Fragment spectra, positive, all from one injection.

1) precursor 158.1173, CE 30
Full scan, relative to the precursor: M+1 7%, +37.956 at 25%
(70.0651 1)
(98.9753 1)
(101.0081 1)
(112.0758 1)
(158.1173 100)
Ion formula probably C8H16NO2+. tR 26 s.

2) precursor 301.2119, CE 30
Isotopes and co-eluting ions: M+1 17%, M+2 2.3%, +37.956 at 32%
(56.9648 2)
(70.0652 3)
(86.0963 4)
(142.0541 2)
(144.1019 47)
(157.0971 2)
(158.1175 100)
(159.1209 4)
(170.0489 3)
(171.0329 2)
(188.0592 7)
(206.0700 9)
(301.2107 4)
Ion formula probably C15H29N2O4+. tR 27 s.
Peak assignments: 301.2107 = precursor | 158.1175 = C8H16NO2+ | 144.1019 = C7H14NO2+

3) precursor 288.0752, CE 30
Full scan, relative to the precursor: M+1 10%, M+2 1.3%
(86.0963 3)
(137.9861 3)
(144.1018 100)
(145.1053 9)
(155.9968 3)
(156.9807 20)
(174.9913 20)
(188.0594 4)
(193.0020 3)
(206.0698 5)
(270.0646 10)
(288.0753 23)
Formula candidates: C8H20NO6P2+ (75% of fragment height). Top candidate: [M+H]+ of C8H19NO6P2. If C8H20NO6P2+: main product ions: 270.0646 C8H18NO5P2+, 206.0698 C4H18NO4P2+, 174.9913 C2H9O5P2+, 156.9807 C2H7O4P2+, 144.1018 C7H14NO2+. tR 27 s.

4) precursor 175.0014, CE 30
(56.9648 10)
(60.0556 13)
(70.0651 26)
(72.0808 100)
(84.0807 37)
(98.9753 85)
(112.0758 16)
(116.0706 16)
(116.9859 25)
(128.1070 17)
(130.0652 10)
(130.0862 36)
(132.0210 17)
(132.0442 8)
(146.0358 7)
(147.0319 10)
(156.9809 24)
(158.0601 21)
No confident match or formula. The spectrum may be mixed. tR 27 s.

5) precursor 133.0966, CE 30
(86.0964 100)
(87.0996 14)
C5H13N2O2+; most likely C5H12N2O2 as [M+H]+. No structure assigned. The spectrum may be mixed. tR 27 s.

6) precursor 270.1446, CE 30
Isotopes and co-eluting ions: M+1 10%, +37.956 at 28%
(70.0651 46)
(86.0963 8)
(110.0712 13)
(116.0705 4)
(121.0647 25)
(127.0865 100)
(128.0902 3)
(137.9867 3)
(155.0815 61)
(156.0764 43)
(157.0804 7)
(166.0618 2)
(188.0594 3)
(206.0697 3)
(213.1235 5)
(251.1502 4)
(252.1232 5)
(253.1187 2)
Tentatively Gly-Pro-Pro, NCC(=O)N1CCCC1C(=O)N1CCCC1C(=O)O or a related isomer (C12H19N3O4, [M+H]+). tR 28 s.
Peak assignments: 213.1235 = C10H17N2O3+ (loss of C2H3NO) | 156.0764 = C6H10N3O2+ | 155.0815 = C7H11N2O2+ | 127.0865 = C6H11N2O+ | 121.0647 = C8H9O+ | 116.0705 = C5H10NO2+ | 110.0712 = C5H8N3+ | 86.0963 = C5H12N+ | 70.0651 = C4H8N+
Ranked candidates for C12H19N3O4 [M+H]+: Gly-Pro-Pro, NCC(=O)N1CCCC1C(=O)N1CCCC1C(=O)O 0.64 | none of these 0.36

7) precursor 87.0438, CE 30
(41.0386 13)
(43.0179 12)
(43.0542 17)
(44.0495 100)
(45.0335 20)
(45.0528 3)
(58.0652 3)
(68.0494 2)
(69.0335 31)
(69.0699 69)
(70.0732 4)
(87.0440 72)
C4H7O2+; most likely C4H6O2 as [M+H]+. No structure assigned. The spectrum may be mixed. tR 28 s.

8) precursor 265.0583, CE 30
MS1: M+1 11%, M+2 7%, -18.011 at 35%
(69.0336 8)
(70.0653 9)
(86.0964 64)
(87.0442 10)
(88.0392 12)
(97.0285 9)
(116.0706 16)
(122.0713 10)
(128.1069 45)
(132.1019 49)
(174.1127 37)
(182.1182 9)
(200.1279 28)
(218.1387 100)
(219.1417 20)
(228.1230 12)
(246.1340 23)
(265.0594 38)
Ion formula C10H14KN2O4+; adduct and structure open. This ion alone may not settle the call. tR 28 s.

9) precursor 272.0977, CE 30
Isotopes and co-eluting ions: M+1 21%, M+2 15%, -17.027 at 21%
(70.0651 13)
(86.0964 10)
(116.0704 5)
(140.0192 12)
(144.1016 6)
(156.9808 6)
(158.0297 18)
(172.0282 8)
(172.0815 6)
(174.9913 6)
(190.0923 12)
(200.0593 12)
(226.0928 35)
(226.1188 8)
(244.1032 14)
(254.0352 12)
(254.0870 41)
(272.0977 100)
Neutral losses: H2O to 254.0870, CO to 244.1032, CH2O2 to 226.0928. By mass alone: 70.0651 C4H8N+. tR 28 s.

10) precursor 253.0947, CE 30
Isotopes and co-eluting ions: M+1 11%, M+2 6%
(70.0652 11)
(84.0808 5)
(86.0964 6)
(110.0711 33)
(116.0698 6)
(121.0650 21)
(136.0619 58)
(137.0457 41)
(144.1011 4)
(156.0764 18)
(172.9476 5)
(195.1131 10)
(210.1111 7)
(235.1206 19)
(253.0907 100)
By mass alone: 156.0764 C6H10N3O2+, 137.0457 C5H5N4O+, 136.0619 C5H6N5+, 121.0650 C8H9O+, 110.0711 C5H8N3+, 86.0964 C5H12N+, 84.0808 C5H10N+, 70.0652 C4H8N+. tR 29 s.

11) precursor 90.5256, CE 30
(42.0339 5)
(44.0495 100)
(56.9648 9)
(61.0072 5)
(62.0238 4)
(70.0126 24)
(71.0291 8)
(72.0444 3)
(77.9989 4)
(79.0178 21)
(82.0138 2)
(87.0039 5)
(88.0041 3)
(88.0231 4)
Unassigned. The spectrum may be mixed. tR 29 s.

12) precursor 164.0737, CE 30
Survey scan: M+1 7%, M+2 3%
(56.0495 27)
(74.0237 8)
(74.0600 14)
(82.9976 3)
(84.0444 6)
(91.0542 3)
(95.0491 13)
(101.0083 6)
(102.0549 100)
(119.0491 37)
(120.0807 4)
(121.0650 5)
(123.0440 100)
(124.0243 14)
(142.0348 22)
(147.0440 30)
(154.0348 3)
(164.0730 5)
Ion formula C6H14NO2S+; adduct and structure open. tR 29 s.

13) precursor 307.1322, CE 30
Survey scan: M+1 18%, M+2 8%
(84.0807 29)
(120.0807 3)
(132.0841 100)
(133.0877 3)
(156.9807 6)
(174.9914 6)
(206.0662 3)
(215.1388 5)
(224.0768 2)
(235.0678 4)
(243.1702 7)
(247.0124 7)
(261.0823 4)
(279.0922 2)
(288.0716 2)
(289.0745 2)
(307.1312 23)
Formula candidates: C12H23N2O5S+ (54% of fragment height). Top candidate: [M+H]+ of C12H22N2O5S. If C12H23N2O5S+: main product ions: 243.1702 C12H23N2O3+, 215.1388 C10H19N2O3+, 132.0841 C6H14NS+, 84.0807 C5H10N+. tR 29 s.

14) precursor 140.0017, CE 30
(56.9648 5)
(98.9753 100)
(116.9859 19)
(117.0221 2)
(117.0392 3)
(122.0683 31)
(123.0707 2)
Likely inorganic or metal-containing ion. This scan alone may not settle the call. tR 30 s.

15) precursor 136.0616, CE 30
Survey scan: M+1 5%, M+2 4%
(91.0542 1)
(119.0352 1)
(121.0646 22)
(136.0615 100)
Ion formula probably C5H6N5+. tR 30 s.

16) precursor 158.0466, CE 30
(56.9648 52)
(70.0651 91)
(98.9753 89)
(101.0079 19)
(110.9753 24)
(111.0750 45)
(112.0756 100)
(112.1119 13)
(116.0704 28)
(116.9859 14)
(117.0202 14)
By mass alone: 70.0651 C4H8N+. The spectrum may be mixed. tR 31 s.

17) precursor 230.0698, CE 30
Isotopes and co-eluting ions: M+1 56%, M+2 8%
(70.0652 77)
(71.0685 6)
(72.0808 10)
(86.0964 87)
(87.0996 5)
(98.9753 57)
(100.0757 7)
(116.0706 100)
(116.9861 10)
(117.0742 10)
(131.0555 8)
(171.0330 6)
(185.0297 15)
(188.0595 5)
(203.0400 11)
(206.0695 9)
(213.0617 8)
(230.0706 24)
By mass alone: 116.0706 C5H10NO2+, 100.0757 C5H10NO+, 86.0964 C5H12N+, 72.0808 C4H10N+, 70.0652 C4H8N+. tR 31 s.

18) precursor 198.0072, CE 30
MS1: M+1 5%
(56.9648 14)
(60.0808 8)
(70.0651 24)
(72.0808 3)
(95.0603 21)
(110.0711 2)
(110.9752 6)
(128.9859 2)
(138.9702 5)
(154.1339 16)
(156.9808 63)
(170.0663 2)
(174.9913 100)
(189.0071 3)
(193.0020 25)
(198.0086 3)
Likely metal adduct ion. tR 31 s.

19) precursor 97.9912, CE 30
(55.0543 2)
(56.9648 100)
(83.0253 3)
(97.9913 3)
Likely inorganic or metal-containing ion. The spectrum may be mixed. tR 31 s.

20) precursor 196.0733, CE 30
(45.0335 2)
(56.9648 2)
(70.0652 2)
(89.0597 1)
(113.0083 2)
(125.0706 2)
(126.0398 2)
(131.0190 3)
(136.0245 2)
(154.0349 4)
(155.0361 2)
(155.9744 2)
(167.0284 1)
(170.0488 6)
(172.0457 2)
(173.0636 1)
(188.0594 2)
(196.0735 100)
Ion formula C8H15KNO2+; adduct and structure open. This ion alone may not settle the call. The spectrum may be mixed. tR 31 s.

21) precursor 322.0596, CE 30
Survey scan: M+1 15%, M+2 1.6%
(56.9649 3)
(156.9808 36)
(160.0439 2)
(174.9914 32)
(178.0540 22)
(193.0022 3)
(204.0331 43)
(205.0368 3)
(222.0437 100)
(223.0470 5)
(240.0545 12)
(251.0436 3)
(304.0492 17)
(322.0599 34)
Reads as calcium adduct ion (CaC13H16NO6+). tR 32 s.

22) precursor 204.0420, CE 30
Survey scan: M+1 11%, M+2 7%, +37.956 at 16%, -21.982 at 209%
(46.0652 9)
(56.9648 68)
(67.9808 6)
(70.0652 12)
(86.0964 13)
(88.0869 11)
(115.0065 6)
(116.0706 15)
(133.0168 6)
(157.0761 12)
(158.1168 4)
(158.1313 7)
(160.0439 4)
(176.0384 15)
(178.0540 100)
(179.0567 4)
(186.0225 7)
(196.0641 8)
Ion formula C9H11KNO2+; adduct and structure open. This ion alone may not settle the call. Some main peaks are unassigned, so the spectrum may be mixed. tR 32 s.

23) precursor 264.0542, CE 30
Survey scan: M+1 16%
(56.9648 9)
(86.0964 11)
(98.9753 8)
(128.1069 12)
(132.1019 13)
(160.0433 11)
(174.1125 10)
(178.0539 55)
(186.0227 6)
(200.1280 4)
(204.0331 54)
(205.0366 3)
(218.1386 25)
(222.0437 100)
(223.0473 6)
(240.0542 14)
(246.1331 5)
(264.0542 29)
Formula candidates: C9H14NO6S+ (69% of fragment height). Neutral losses: C2H2O to 222.0437, C2H4O2 to 204.0331, C3H2O3 to 178.0539. By mass alone: 128.1069 C7H14NO+, 86.0964 C5H12N+. tR 33 s.

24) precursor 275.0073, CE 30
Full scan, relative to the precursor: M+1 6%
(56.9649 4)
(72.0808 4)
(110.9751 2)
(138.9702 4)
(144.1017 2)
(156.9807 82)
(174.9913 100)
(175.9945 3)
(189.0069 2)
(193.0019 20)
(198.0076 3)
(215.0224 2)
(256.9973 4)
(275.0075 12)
Likely metal adduct ion. tR 33 s.

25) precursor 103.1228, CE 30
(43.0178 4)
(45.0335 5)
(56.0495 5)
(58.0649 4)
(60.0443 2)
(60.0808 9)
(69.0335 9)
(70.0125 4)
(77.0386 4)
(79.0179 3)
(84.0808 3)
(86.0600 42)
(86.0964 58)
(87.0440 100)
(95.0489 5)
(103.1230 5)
Likely Cadaverine, NCCCCCN (C5H14N2, [M+H]+). The spectrum may be mixed. tR 33 s.

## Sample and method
Organism or sample type: Medicago sativa (alfalfa silage)
Mass spectrometer: Thermo Orbitrap Exploris 120
Treatment: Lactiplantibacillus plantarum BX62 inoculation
Method: positive mode
Material: alfalfa silage
Sample metadata: sample source: BX62 Silage; chromatography: Reversed phase; Phenomenex Kinetex HILIC (50 x 2.1 mm, 2.6 μm); factor: BX62 inoculation
Project: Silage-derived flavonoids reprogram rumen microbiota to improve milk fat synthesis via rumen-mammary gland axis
